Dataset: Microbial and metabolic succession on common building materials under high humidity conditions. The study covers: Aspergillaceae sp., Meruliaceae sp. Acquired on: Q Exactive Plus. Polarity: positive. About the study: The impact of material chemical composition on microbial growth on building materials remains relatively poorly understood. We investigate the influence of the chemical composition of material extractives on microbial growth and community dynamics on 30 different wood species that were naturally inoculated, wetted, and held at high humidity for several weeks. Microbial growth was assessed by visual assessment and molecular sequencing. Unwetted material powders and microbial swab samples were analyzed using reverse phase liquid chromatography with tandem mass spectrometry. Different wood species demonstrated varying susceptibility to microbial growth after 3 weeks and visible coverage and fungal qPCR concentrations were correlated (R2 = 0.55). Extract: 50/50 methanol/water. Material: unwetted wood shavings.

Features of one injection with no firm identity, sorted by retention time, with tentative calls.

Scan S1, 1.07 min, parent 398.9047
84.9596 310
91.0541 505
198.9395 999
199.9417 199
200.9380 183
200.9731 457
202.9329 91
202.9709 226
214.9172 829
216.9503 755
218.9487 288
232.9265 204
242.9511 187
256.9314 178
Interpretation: Likely inorganic or metal-containing ion. Confidence 0.80.

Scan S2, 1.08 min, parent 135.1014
56.9650 214
59.0491 32
70.9797 261
71.0491 58 C4H7O+
73.0647 999 C4H9O+
74.0680 45
82.0135 95
84.9595 67
88.9902 140
89.0596 203 C4H9O2+
110.0086 32
116.1067 94
116.9848 59
118.0318 37
Interpretation: Tentatively 2-(2-Ethoxyethoxy)ethanol, CCOCCOCCO (C6H14O3, [M+H]+). Likely class: Organooxygen compounds. Confidence 0.70.
Possible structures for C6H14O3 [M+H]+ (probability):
2-(2-Ethoxyethoxy)ethanol, CCOCCOCCO (70%)
other (30%)

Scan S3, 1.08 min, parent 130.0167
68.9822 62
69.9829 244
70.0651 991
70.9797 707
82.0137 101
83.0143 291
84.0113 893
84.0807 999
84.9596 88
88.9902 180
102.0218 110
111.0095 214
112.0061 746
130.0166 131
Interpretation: Precursor loses H2O to 112.0061, CO to 102.0218, CH2O2 to 84.0113, CH4S to 82.0137. No formula scored well. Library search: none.

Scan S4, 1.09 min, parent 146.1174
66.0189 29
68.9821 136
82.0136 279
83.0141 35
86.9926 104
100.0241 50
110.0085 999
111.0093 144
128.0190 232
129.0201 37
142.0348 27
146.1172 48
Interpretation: Ion formula probably C7H16NO2+. Much of the strong signal is not assigned to this ion.

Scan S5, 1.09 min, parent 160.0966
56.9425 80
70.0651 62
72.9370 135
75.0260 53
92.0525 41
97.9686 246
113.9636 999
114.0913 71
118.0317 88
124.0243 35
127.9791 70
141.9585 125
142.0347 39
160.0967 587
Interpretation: The ion is C7H14NO3+. This scan alone may not settle the call. Much of the strong signal is not assigned to this ion.

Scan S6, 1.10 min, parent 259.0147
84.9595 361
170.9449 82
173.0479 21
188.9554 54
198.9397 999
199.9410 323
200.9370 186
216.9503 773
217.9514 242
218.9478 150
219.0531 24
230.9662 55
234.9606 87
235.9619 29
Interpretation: Likely inorganic or metal-containing ion. Confidence 0.80.

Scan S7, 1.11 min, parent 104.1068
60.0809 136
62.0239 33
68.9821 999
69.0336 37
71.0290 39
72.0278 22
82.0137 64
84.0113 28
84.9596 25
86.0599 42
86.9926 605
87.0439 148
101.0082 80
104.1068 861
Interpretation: The ion is C5H14NO+. Much of the strong signal is not assigned to this ion.

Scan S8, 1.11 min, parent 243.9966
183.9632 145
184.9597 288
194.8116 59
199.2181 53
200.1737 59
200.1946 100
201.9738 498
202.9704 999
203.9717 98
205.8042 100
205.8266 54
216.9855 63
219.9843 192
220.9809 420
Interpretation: Likely inorganic or metal-containing ion. Confidence 0.80.

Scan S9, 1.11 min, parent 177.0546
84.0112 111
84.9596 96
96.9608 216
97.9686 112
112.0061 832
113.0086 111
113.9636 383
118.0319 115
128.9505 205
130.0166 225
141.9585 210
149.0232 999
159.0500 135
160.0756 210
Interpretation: Ion formula probably C10H9O3+. This scan alone may not settle the call. Much of the strong signal is not assigned to this ion.

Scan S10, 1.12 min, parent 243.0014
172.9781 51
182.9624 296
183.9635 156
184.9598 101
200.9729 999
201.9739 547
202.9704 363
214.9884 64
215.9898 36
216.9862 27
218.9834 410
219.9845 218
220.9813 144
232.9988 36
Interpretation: Likely inorganic or metal-containing ion. Confidence 0.80.

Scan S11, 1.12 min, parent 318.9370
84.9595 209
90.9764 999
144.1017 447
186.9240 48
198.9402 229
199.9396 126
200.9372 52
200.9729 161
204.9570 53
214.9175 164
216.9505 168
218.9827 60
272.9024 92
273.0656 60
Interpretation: Likely inorganic or metal-containing ion. Confidence 0.80.

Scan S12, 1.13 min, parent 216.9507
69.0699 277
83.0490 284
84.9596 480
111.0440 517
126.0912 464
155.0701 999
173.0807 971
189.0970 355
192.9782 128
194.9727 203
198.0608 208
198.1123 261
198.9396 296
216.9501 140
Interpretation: Precursor loses H2O to 198.9396. No formula scored well. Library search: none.

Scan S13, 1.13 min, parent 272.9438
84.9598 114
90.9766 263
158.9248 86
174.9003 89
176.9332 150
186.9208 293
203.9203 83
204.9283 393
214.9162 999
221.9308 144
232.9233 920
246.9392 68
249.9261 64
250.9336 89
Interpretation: Likely inorganic or metal-containing ion. Confidence 0.80.

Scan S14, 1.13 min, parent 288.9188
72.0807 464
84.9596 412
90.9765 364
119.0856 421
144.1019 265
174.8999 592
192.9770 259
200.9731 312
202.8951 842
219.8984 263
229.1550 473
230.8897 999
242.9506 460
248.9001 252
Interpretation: Likely inorganic or metal-containing ion. Confidence 0.65.

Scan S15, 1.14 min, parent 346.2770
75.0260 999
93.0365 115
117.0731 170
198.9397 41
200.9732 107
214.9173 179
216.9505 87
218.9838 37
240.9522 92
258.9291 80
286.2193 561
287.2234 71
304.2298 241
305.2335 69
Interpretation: Precursor loses C3H6 to 304.2298. Candidate ion formulas, none certain: C19H40NO2S+, score 0.17. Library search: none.

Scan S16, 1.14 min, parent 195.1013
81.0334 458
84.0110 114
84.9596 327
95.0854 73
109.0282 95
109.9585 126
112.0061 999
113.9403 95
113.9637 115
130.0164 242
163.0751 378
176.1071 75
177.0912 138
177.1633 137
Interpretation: C11H15O3+; most likely C11H14O3 as [M+H]+. No structure assigned. Much of the strong signal is not assigned to this ion.

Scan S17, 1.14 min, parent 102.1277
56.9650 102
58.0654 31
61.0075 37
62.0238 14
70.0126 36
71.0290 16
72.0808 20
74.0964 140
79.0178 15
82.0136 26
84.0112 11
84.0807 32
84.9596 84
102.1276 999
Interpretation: Tentatively Triethylamine, CCN(CC)CC (C6H15N, [M+H]+).

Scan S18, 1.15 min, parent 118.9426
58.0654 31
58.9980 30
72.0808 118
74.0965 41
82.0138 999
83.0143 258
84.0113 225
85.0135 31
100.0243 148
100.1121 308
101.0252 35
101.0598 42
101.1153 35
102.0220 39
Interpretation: No formula scored well. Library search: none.

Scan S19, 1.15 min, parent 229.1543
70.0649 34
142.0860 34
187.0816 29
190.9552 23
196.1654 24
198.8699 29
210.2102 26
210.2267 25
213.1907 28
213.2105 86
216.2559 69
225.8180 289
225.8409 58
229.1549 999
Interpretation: By mass alone: 142.0860 C7H12NO2+, 70.0649 C4H8N+. No formula scored well. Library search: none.

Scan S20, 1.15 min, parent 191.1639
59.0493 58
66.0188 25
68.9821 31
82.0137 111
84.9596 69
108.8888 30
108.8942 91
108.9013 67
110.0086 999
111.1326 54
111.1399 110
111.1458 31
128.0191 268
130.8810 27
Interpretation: The ion is C10H23O3+. This scan alone may not settle the call. Much of the strong signal is not assigned to this ion.

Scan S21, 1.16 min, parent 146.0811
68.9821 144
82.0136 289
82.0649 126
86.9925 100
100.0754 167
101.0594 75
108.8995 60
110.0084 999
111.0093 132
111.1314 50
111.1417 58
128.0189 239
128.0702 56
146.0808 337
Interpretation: Ion formula probably C6H12NO3+. Much of the strong signal is not assigned to this ion.

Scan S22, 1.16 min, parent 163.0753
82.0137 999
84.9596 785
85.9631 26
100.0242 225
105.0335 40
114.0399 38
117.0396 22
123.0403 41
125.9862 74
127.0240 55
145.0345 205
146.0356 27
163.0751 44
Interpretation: The ion is C10H11O2+. This scan alone may not settle the call. Much of the strong signal is not assigned to this ion.

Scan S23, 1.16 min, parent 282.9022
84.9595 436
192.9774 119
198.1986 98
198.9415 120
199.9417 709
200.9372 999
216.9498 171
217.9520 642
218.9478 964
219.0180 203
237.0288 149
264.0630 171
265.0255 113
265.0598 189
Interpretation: Likely inorganic or metal-containing ion. Confidence 0.80.

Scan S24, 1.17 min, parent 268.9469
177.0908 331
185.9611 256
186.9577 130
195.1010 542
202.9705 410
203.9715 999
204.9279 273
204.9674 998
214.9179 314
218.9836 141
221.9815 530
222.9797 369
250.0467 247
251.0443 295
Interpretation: Likely inorganic or metal-containing ion. Confidence 0.80.

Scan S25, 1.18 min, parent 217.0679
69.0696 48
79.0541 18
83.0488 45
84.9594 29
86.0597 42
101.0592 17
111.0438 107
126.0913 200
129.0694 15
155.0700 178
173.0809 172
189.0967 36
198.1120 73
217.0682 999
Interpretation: The ion is C7H14NaO6+. Another ion of the same compound would help confirm this.

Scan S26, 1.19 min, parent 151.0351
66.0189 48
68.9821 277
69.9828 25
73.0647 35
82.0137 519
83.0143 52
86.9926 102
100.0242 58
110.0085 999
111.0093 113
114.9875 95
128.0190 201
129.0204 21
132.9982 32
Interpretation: Candidate ion formulas, none certain: C3H7N2O5+, score 0.18. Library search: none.

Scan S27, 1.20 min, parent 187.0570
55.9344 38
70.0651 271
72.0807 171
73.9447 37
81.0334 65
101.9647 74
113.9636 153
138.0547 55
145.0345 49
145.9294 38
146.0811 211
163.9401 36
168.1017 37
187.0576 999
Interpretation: No formula scored well. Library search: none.

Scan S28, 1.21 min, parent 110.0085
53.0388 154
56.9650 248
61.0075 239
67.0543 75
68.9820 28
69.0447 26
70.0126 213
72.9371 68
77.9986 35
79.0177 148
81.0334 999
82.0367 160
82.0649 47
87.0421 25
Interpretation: No formula scored well. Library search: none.

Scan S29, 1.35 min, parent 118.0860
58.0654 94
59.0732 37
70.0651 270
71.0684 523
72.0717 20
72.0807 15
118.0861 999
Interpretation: The ion is C5H12NO2+.
